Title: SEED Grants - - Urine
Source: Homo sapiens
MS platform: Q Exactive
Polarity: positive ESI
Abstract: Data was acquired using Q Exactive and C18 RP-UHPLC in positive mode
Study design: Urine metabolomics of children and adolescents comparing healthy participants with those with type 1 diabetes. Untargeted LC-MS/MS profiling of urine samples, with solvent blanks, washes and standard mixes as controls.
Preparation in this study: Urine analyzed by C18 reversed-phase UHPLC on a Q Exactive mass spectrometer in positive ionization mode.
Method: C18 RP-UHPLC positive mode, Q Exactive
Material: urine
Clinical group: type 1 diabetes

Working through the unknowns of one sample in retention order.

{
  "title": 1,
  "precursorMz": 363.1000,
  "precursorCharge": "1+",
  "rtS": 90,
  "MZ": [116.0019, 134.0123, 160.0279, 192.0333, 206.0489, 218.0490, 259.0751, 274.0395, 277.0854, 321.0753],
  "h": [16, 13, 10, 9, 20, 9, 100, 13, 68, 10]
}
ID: Probably not a sample metabolite as such: calcium adduct ion, CaC14H19N4O5+.

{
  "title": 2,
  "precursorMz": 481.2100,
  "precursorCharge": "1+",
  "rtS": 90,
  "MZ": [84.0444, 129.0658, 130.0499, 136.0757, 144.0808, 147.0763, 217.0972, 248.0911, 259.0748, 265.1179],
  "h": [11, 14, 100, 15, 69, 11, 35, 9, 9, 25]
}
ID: Small ions: 147.0763 C5H11N2O3+, 144.0808 C10H10N+, 136.0757 C8H10NO+, 130.0499 C5H8NO3+, 129.0658 C5H9N2O2+, 84.0444 C4H6NO+.

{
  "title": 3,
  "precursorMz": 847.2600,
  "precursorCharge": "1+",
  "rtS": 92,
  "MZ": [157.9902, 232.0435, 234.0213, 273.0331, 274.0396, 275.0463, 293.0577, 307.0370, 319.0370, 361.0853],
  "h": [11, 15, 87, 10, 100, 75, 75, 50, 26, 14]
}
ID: Tentatively N6-Threonylcarbamoyladenosine, CC(O)C(NC(=O)Nc1ncnc2c1ncn2C1OC(CO)C(O)C1O)C(=O)O or a related isomer (C15H20N6O8, [2M+Na]+). This ion alone may not settle the call.

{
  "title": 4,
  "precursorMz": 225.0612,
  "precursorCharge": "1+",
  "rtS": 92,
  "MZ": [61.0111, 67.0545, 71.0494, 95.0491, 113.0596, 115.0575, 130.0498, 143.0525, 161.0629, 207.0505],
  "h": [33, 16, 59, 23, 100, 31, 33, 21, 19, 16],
  "ann": ["C2H5S+", "C5H7+", "C4H7O+", "C6H7O+", "C6H9O2+", "C6H11S+", "", "C7H11OS+ (CH6O2S lost)", "C7H13O2S+ (CH4OS lost)", "C8H15O2S2+ (H2O lost)"]
}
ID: C8H17O3S2+; most likely C8H16O3S2 as [M+H]+. No structure assigned.

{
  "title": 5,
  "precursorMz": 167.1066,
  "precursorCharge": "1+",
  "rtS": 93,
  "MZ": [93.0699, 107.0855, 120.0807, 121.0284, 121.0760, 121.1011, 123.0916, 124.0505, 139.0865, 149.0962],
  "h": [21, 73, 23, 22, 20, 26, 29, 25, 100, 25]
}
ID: Neutral losses: H2O to 149.0962, CH2O2 to 121.1011, C2H4O2 to 107.0855. Small ions: 149.0962 C10H13O+, 124.0505 C5H6N3O+, 123.0916 C7H11N2+, 121.1011 C9H13+, 121.0760 C7H9N2+, 120.0807 C8H10N+, 107.0855 C8H11+, 93.0699 C7H9+.

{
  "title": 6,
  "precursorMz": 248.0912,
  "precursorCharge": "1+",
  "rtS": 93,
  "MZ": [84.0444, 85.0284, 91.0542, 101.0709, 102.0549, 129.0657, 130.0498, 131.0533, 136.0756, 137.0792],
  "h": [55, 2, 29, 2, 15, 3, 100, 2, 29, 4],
  "ann": ["C4H6NO+", "", "C7H7+", "", "C4H8NO2+", "", "C5H8NO3+", "", "C8H10NO+", ""]
}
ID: Tentatively N-Phenylacetylglutamic acid, O=C(O)CCC(NC(=O)Cc1ccccc1)C(=O)O or a related isomer (C13H15NO5, [M+H-H2O]+). Likely class: Carboxylic acids and derivatives.
Structure candidates for C13H15NO5 [M+H-H2O]+, most likely first: 0.45 N-Phenylacetylglutamic acid, O=C(O)CCC(NC(=O)Cc1ccccc1)C(=O)O; 0.55 other

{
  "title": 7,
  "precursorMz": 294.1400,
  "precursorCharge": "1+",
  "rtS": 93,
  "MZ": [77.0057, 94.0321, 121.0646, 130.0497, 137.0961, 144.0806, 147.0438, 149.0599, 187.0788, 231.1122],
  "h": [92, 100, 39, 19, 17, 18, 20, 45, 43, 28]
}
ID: Not annotated.

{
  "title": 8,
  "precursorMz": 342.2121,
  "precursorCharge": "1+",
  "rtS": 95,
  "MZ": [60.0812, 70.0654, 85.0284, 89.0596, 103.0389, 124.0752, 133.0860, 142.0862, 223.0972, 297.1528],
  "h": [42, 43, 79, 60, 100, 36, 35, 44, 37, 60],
  "ann": ["", "", "C4H5O2+", "C4H9O2+", "C4H7O3+", "", "C6H13O3+", "", "", "C12H25O8+ (C2H7N lost)"]
}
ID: The ion is C14H32NO8+. This scan alone may not settle the call.

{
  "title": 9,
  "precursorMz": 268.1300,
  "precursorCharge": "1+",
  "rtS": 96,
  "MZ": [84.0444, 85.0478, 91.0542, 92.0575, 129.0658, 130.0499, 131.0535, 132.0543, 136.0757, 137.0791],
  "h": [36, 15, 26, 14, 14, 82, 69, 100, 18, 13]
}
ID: Small ions: 136.0757 C8H10NO+, 130.0499 C5H8NO3+, 129.0658 C5H9N2O2+, 91.0542 C7H7+, 84.0444 C4H6NO+.

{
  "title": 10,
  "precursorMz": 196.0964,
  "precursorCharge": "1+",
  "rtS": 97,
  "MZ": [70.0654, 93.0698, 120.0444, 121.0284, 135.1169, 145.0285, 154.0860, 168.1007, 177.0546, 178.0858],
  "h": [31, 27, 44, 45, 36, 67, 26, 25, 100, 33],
  "ann": ["C4H8N+", "C7H9+", "C7H6NO+ (C3H8O2 lost)", "C7H5O2+ (C3H9NO lost)", "", "", "C8H12NO2+ (C2H2O lost)", "", "", "C10H12NO2+ (H2O lost)"]
}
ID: Tentative composition C10H14NO3+.

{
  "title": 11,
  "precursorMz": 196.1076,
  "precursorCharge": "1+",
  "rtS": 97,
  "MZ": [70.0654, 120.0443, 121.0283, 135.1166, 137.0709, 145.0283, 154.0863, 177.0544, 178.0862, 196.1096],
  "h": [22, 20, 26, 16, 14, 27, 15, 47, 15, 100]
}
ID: Small ions: 154.0863 C8H12NO2+, 135.1166 C10H15+, 70.0654 C4H8N+.

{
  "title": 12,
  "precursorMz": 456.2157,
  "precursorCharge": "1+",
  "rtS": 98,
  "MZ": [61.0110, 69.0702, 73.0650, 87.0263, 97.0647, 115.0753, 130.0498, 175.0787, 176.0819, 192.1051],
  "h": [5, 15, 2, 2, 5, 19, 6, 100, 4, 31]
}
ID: Small ions: 130.0498 C5H8NO3+, 69.0702 C5H9+. Ranked ion formulas (unconfirmed): C21H34N3O6S+ 0.46.

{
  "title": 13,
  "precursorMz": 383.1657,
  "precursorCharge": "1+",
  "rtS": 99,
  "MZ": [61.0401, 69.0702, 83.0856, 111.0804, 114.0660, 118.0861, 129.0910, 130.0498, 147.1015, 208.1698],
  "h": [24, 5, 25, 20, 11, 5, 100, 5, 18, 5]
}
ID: Ranked ion formulas (unconfirmed): C14H27N2O10+ 0.59. The first would be C14H26N2O10 as [M+H]+. If C14H27N2O10+: fragment formulas: 208.1698 C13H22NO+, 147.1015 C7H15O3+, 130.0498 C5H8NO3+, 129.0910 C7H13O2+, 118.0861 C5H12NO2+, 111.0804 C7H11O+, 83.0856 C6H11+, 69.0702 C5H9+.

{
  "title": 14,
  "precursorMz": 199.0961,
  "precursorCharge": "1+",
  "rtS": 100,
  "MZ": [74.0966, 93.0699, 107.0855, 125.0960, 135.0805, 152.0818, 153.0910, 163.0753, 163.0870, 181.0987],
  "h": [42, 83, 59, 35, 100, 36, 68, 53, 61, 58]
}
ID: Neutral losses: 2 H2O to 163.0753, CH2O2 to 153.0910, CH2O2 + H2O to 135.0805, C2H2O3 to 125.0960. Small ions: 152.0818 C7H10N3O+, 135.0805 C9H11O+, 107.0855 C8H11+, 93.0699 C7H9+.

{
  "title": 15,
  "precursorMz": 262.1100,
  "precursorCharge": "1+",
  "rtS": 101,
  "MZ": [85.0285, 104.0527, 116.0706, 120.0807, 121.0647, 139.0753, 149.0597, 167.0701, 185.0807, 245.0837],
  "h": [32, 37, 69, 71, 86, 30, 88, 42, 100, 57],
  "ann": ["C4H5O2+", "C4H10NS+", "C5H10NO2+", "C8H10N+", "C8H9O+", "C8H11O2+", "C9H9O2+", "C9H11O3+ (C2H9NOS lost)", "C9H13O4+ (C2H7NS lost)", "C11H17O4S+ (NH3 lost)"]
}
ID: Tentative composition C11H20NO4S+.
